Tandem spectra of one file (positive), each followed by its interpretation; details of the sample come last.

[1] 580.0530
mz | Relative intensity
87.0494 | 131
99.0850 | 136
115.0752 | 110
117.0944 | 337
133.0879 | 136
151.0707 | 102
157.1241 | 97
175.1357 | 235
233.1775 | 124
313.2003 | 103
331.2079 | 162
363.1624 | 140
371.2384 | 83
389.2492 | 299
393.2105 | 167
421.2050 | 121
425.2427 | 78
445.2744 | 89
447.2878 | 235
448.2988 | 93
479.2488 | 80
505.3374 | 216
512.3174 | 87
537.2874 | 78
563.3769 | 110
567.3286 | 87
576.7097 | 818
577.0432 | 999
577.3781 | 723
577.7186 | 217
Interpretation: No formula scored well. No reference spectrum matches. Eluted at 519 s.

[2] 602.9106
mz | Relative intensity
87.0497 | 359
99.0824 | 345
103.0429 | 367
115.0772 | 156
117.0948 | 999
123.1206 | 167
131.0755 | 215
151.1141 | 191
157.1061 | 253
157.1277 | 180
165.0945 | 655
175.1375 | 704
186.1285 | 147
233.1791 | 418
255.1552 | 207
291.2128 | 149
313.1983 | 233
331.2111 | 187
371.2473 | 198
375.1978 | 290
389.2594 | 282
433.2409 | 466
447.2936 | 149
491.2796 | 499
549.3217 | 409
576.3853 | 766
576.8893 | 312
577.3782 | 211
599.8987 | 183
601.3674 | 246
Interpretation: No formula scored well. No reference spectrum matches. Eluted at 468 s.

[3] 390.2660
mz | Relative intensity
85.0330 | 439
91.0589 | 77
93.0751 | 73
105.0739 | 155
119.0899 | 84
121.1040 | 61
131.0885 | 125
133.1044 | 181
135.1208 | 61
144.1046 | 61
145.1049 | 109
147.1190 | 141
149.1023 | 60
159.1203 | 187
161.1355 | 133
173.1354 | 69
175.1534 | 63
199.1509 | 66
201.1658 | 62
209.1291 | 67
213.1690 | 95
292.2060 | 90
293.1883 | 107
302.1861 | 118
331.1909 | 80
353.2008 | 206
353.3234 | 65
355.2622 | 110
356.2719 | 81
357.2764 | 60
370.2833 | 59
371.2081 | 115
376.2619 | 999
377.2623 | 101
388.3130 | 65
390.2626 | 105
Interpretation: Best ion formula, uncertain: C23H36NO4+. Much of the strong signal is not assigned to this ion. Eluted at 344 s.

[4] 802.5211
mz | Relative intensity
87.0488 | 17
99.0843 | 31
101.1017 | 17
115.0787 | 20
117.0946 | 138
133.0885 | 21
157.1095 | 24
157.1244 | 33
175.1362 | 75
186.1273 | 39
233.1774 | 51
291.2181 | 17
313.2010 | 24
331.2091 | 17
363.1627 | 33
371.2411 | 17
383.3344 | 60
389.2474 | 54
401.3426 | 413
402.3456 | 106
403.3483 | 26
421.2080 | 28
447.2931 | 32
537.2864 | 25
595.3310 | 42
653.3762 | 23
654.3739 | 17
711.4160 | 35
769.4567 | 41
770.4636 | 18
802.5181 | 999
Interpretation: No formula scored well. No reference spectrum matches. Eluted at 496 s.

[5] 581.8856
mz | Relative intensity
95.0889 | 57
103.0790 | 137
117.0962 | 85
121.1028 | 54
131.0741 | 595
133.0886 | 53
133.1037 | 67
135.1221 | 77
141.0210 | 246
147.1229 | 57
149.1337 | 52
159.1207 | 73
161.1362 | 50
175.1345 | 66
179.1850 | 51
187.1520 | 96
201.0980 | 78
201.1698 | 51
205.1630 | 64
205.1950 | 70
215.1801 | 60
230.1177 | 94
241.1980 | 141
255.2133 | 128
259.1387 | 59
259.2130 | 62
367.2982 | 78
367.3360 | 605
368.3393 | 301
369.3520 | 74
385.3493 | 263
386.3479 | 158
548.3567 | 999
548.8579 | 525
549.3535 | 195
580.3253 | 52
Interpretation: No formula scored well. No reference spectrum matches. Eluted at 421 s.

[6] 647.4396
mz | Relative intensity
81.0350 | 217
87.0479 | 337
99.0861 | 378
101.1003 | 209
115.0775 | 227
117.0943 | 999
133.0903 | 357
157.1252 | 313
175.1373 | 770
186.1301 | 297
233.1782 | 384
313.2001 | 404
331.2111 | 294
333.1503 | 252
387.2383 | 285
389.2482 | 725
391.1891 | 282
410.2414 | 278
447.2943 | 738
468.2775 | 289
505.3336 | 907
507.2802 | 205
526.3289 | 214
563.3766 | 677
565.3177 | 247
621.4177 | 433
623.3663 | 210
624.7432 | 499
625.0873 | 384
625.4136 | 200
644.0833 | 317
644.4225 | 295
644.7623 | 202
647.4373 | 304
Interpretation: No formula scored well. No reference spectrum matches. Eluted at 568 s.

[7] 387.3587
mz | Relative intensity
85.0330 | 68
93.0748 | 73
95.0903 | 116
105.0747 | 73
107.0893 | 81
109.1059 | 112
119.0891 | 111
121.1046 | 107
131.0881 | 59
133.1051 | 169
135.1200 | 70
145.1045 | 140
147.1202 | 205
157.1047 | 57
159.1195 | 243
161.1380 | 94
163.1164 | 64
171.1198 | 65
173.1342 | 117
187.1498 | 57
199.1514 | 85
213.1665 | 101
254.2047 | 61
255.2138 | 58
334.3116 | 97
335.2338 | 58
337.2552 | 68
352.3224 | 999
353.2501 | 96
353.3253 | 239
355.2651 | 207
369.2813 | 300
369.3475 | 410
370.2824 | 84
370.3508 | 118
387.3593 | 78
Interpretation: Mass differences fit H2O + NH3 to 352.3224. No formula scored well. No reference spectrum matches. Eluted at 340 s.

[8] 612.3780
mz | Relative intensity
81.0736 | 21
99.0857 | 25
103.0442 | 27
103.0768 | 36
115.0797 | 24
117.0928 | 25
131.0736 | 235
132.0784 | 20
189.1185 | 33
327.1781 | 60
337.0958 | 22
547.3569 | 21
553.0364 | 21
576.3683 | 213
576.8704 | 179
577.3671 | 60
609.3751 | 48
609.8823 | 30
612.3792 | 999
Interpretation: No formula scored well. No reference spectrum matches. Eluted at 460 s.

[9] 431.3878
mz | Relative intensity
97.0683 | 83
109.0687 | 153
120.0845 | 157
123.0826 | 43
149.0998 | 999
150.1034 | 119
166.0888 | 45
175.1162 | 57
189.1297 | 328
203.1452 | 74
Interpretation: Best ion formula, uncertain: C29H51O2+. Another ion of the same compound would help confirm this. Much of the strong signal is not assigned to this ion. Eluted at 483 s.

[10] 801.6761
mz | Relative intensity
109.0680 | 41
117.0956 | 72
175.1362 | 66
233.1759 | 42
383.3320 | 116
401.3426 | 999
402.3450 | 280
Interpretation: Ion formula C54H89O4+; adduct and structure open. This scan alone may not settle the call. Eluted at 494 s.
Annotated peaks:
  401.3426 = C27H45O2+
  383.3320 = C27H43O+

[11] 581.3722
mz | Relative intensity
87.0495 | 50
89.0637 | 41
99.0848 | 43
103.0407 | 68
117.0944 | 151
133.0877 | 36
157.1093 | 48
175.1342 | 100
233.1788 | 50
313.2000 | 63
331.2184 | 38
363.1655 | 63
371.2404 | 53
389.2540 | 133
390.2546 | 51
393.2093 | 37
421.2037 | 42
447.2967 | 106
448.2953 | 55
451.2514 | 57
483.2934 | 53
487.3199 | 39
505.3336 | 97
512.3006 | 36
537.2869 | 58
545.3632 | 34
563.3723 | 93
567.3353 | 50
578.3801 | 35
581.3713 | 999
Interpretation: No formula scored well. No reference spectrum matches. Eluted at 519 s.

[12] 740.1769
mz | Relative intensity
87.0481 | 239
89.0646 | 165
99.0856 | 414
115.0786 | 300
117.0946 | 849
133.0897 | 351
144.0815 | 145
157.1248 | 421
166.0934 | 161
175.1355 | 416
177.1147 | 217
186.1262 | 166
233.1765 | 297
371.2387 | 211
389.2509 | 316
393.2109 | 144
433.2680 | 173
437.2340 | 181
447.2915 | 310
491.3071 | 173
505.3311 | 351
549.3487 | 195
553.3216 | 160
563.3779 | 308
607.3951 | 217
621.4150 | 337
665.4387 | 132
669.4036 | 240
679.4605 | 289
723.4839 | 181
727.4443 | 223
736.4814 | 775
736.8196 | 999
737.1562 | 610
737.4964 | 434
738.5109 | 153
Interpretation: No formula scored well. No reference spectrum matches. Eluted at 590 s.

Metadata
Sample origin: Mus musculus
Acquired on: impact
Study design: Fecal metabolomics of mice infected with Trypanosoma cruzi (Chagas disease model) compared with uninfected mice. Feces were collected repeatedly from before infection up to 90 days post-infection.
Sample: health: healthy; material: feces; time: day 7 post-infection; latitude and longitude as deposited: 32.84 N, 117.26 W; extract: 50% methanol; infection phase: post; treatment: uninfected control; method: LC-MS C18 positive ESI, maXis Impact
Keywords: Chagas, fecal, Trypanosoma cruzi
MassIVE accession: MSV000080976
